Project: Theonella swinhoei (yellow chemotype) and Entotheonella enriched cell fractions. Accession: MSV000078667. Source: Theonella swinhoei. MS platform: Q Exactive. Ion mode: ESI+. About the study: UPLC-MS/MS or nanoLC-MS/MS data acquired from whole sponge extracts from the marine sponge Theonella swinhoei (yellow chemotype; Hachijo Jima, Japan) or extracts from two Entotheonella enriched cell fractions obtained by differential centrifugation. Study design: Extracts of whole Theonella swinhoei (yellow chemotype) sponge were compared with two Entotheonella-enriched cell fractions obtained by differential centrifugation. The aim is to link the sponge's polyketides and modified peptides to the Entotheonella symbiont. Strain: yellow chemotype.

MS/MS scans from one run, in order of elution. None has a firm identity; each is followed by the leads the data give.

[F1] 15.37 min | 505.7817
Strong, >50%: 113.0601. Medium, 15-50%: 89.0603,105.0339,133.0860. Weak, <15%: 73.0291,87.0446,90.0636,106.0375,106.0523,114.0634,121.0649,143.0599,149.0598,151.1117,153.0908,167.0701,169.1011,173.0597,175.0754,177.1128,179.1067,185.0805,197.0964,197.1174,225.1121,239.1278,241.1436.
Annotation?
Fragments with one fitting formula: 89.0603 C4H9O2+, 87.0446 C4H7O2+, 73.0291 C3H5O2+.

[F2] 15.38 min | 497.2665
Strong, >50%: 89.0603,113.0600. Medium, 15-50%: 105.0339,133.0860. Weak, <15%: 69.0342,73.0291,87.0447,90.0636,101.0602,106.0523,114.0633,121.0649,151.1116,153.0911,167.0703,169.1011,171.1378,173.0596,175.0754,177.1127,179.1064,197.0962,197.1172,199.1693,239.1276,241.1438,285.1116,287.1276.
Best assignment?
Fragments with one fitting formula: 89.0603 C4H9O2+, 87.0447 C4H7O2+, 73.0291 C3H5O2+.

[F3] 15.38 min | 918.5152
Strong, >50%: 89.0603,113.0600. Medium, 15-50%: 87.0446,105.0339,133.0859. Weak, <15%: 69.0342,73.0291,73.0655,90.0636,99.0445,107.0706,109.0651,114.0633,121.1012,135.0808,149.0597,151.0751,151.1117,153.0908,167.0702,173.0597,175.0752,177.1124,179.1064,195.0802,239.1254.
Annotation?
Fragments with one fitting formula: 89.0603 C4H9O2+, 87.0446 C4H7O2+, 73.0291 C3H5O2+.
